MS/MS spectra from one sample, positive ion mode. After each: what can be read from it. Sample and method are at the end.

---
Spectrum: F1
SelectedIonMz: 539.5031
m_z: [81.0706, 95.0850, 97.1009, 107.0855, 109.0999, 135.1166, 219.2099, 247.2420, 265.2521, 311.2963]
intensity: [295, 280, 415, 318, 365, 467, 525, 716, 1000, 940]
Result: Tentative composition C34H67O4+. A better scan would help confirm this. Observed at 492 s.

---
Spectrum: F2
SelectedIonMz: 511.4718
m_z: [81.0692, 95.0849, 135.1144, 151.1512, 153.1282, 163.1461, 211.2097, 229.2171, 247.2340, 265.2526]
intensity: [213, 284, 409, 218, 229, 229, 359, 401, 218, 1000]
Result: Tentative composition C32H63O4+. A better scan would help confirm this. Observed at 492 s.

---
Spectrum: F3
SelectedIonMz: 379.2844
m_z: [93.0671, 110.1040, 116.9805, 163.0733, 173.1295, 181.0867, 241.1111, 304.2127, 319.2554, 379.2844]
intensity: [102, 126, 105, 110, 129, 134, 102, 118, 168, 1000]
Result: Tentative composition C21H40NaO4+. This ion alone may not settle the call. Observed at 468 s.

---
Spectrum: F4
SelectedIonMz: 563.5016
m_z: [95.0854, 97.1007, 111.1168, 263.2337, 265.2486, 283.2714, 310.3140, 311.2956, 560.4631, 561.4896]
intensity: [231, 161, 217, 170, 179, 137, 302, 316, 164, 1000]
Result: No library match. No formula scored well. Low-mass fragments fit 111.1168 C8H15+, 97.1007 C7H13+, 95.0854 C7H11+. Observed at 505 s.

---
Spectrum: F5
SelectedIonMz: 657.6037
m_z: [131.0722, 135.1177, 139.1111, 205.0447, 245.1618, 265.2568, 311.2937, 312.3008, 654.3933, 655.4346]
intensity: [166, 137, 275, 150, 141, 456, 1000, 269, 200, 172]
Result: Tentative composition C40H81O6+. This ion alone may not settle the call. Observed at 437 s.

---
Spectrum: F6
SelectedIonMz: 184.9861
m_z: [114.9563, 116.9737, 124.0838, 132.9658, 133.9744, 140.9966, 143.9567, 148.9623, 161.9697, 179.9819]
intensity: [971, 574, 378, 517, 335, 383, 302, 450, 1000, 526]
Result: Likely inorganic or metal-containing ion. Confidence 0.65. Observed at 459 s.

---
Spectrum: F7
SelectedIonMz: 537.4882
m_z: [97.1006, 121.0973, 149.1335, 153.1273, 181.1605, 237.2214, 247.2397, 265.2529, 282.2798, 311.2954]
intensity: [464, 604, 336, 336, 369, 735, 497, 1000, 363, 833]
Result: Ion formula C34H65O4+; adduct and structure open. Observed at 491 s.

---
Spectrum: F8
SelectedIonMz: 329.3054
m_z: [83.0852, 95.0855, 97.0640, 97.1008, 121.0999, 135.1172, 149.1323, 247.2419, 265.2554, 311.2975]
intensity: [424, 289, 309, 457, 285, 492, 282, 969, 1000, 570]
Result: Ion C20H41O3+, likely [M+H]+ of C20H40O3; structure open. Confidence 0.96. Observed at 435 s.
Possible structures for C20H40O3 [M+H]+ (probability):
  ethyl 12-hydroxyoctadecanoate, CCCCCCC(O)CCCCCCCCCCC(=O)OCC 0.09
  ethyl 10-hydroxyoctadecanoate, CCCCCCCCC(O)CCCCCCCCC(=O)OCC 0.07
  ethyl 9-hydroxyoctadecanoate, CCCCCCCCCC(O)CCCCCCCC(=O)OCC 0.06
  other 0.78
Assigned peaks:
  83.0852: C6H11+
  95.0855: C7H11+
  97.0640: C6H9O+
  97.1008: C7H13+
  135.1172: C10H15+
  149.1323: C11H17+
  247.2419: C18H31+ (loss of C2H10O3)

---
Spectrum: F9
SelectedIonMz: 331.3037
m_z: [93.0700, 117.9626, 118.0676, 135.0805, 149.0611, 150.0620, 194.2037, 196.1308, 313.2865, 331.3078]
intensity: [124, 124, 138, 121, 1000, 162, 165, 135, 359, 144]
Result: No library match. No formula scored well. Low-mass fragments fit 93.0700 C7H9+. Observed at 428 s.

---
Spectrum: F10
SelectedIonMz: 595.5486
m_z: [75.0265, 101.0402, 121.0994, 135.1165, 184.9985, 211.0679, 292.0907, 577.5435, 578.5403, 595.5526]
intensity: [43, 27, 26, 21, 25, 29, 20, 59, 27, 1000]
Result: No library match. No formula scored well. Low-mass fragments fit 135.1165 C10H15+. Observed at 441 s.

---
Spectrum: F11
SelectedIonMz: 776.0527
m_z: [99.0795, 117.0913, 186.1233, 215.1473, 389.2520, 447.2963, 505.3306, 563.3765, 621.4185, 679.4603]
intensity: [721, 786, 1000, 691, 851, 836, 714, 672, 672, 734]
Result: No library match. No formula scored well. Low-mass fragments fit 117.0913 C6H13O2+. Observed at 506 s.

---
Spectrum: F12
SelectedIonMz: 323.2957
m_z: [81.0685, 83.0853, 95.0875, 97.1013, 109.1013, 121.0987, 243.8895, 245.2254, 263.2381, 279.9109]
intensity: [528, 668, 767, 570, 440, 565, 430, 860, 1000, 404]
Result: Probably FA 18:2 ester of propanol, C21H38O2, as [M+H]+. Some main peaks are unassigned, so the spectrum may be mixed. Observed at 431 s.

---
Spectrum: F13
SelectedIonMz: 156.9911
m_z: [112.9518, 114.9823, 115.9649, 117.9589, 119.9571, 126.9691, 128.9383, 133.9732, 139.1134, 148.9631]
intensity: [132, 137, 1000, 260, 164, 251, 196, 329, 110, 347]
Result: Likely inorganic or metal-containing ion. Confidence 0.80. Observed at 469 s.

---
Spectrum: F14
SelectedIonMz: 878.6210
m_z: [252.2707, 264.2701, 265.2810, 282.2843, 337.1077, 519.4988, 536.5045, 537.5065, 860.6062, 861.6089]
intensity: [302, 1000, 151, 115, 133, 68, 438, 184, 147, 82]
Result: Ion formula C46H88NO14+; adduct and structure open. A better scan would help confirm this. Observed at 495 s.

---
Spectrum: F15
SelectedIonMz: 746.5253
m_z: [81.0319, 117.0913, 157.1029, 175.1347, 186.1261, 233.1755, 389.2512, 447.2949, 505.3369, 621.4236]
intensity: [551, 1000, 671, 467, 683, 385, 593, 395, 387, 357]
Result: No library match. No formula scored well. Low-mass fragments fit 117.0913 C6H13O2+. Observed at 494 s.

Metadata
Species: Homo sapiens
Mass spectrometer: maXis
Clinical group: rotavirus vaccine non-responder
Extract: 90% ethanol
Cesarean delivery: No
Treatment: antibiotic use: <6 months
Material: stool
Dataset: CMI - UVA Fecal Metabolomics Rotavirus Dataset
